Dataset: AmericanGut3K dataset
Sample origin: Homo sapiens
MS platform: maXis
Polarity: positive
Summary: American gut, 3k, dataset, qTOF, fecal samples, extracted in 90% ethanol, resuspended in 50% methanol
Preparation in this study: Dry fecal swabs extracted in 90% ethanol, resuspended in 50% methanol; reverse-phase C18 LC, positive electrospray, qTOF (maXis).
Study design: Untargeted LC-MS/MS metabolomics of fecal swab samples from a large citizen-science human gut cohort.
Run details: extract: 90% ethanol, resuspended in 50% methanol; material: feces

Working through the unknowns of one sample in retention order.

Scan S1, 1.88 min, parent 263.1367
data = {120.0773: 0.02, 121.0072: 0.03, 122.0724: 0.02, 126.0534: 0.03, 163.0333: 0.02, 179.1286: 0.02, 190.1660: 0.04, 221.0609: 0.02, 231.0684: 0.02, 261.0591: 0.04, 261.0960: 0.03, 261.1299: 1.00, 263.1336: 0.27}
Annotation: Best ion formula, uncertain: C12H20N2NaO3+. Another ion of the same compound would help confirm this.

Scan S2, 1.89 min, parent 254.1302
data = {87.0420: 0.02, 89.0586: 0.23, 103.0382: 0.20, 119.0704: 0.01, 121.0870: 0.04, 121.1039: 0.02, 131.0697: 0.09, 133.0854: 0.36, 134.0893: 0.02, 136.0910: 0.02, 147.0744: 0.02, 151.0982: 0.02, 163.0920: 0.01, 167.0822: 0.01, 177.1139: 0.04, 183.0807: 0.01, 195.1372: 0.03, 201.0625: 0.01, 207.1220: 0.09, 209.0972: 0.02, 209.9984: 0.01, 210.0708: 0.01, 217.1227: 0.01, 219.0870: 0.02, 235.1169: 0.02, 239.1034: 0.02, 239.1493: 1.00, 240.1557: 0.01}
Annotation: No formula scored well. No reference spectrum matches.

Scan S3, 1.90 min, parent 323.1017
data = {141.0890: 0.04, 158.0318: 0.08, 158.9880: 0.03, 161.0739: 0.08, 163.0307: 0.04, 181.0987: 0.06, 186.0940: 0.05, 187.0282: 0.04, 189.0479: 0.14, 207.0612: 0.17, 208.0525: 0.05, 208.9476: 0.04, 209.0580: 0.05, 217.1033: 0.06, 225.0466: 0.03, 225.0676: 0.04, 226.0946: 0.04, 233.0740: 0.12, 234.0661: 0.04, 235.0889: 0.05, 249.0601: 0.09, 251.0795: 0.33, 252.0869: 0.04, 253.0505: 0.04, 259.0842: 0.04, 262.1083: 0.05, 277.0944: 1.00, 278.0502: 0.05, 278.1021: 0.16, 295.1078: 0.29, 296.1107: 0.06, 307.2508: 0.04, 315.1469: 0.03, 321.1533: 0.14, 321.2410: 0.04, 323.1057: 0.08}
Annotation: Best ion formula, uncertain: C18H15N2O4+. A better scan would help confirm this.

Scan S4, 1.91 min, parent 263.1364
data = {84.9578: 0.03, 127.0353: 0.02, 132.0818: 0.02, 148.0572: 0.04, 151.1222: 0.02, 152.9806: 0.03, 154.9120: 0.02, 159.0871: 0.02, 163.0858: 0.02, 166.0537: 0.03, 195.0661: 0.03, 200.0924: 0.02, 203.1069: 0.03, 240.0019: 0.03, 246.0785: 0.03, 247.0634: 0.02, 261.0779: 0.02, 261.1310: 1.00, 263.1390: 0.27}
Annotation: Best ion formula, uncertain: C12H20N2NaO3+. Another ion of the same compound would help confirm this.

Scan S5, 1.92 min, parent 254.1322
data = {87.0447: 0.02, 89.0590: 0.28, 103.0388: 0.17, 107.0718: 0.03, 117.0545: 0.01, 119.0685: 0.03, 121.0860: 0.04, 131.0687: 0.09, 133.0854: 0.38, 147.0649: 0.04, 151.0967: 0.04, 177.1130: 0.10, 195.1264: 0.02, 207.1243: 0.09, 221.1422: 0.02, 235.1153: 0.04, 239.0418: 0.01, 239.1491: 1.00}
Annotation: Low-mass fragments fit 89.0590 C4H9O2+. No formula scored well. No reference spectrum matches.

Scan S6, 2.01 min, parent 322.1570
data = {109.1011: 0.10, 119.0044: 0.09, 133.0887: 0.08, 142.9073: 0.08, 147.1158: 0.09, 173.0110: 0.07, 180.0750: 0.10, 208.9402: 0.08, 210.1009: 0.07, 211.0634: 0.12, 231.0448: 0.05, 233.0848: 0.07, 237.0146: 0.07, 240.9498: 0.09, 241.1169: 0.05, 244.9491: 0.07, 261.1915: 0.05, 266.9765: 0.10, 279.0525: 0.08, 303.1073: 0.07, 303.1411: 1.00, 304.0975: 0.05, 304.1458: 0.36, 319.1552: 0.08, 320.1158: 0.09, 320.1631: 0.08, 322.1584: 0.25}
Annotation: Best ion formula, uncertain: C19H20N3O2+. A better scan would help confirm this.

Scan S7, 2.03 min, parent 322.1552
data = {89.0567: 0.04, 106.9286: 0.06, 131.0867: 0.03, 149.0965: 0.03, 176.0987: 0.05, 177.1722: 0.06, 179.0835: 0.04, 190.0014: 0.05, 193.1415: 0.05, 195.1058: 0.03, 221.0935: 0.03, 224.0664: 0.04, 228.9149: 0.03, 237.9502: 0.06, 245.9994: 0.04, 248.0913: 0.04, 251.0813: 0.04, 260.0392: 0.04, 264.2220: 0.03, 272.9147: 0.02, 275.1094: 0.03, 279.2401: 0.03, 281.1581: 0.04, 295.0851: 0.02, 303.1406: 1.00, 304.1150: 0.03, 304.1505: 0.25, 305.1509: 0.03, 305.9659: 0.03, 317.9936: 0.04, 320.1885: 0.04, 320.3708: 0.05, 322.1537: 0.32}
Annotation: Best ion formula, uncertain: C19H20N3O2+. A better scan would help confirm this.

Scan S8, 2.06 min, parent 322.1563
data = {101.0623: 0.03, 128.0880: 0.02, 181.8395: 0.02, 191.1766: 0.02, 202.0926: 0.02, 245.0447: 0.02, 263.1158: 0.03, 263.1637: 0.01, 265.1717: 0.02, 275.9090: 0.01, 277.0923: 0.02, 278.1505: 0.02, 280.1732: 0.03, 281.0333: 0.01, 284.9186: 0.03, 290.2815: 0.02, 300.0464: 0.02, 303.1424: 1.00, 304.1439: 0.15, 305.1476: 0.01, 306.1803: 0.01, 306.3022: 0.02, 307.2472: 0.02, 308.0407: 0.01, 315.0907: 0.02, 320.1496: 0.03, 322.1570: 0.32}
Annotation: Best ion formula, uncertain: C19H20N3O2+. A better scan would help confirm this.

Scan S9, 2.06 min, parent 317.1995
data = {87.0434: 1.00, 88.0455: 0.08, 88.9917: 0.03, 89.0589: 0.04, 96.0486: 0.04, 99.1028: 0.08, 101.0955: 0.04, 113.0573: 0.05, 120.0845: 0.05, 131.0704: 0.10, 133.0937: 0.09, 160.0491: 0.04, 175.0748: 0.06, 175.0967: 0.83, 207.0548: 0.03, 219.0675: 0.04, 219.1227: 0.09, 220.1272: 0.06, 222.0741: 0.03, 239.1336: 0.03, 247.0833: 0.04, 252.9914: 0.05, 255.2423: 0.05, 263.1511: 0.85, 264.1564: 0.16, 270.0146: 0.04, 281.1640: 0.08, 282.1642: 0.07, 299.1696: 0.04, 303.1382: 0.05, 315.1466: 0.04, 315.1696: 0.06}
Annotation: Low-mass fragments fit 87.0434 C4H7O2+. No formula scored well. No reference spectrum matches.

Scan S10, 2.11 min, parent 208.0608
data = {91.0529: 0.03, 97.9910: 0.03, 103.0709: 0.04, 104.9790: 0.02, 116.0439: 0.02, 133.1016: 0.02, 134.0598: (0.07, "C8H8NO+ (C2H2O3 lost)"), 135.0619: 0.02, 144.0437: 0.02, 147.0927: 0.04, 148.0395: 0.03, 149.0598: 0.03, 160.0880: 0.02, 162.0546: (1.00, "C9H8NO2+ (CH2O2 lost)"), 163.0552: 0.13, 173.0954: 0.02, 184.1247: 0.02, 190.0459: 0.07, 208.0596: (0.35, "precursor")}
Annotation: Likely formula C10H9NO4 ([M+H]+, ion C10H10NO4+). Estimated probability 0.88.

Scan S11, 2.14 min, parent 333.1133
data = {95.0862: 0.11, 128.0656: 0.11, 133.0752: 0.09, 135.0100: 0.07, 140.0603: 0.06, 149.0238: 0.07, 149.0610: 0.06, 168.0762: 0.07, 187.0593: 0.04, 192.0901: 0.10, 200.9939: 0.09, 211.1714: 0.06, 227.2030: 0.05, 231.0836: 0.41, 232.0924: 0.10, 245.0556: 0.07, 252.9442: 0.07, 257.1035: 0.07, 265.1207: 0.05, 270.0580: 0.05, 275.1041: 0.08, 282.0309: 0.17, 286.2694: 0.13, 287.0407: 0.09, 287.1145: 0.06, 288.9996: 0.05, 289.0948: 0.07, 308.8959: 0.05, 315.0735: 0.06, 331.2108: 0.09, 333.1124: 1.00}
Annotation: Best ion formula, uncertain: C12H22NaO9+. A better scan would help confirm this.

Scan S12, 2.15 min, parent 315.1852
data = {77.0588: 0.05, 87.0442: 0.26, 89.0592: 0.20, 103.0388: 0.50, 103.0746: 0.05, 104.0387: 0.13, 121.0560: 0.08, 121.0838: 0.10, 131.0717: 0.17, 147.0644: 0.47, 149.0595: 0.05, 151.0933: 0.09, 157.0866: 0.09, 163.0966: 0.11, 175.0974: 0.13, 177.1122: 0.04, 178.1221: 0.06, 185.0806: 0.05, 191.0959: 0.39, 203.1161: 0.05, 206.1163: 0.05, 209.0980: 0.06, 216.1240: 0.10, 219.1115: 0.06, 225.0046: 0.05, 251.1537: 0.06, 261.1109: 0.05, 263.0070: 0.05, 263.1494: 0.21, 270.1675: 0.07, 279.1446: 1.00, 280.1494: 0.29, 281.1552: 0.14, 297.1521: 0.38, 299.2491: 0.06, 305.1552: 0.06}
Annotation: Low-mass fragments fit 103.0388 C4H7O3+, 89.0592 C4H9O2+, 87.0442 C4H7O2+. No formula scored well. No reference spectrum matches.

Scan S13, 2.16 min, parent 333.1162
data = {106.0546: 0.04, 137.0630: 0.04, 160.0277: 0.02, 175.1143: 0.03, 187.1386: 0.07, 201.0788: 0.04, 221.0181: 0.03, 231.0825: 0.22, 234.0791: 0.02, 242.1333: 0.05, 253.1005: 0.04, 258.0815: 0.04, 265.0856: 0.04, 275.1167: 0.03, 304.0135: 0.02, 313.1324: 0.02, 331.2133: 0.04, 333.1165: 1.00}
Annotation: Best ion formula, uncertain: C12H22NaO9+. A better scan would help confirm this.

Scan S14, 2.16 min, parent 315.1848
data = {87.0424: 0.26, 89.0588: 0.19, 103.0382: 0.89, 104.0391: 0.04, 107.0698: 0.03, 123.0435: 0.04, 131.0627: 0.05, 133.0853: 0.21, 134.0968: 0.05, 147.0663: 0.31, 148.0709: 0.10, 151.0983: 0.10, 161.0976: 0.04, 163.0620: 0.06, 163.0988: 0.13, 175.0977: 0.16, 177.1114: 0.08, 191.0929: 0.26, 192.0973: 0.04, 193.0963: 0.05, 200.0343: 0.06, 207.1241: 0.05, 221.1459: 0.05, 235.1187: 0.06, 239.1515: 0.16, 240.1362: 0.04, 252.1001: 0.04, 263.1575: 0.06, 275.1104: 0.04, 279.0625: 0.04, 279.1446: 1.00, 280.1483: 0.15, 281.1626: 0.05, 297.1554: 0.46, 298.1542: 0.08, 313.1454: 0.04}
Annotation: Low-mass fragments fit 103.0382 C4H7O3+, 89.0588 C4H9O2+. No formula scored well. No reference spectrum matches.

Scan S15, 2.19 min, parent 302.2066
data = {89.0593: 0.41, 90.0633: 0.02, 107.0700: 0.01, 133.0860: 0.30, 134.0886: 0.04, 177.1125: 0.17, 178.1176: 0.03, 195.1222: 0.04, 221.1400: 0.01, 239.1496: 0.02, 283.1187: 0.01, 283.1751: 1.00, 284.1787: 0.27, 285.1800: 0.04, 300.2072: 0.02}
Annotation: Reads as magnesium adduct ion (MgC16H31O2Na+). Estimated probability 0.53.
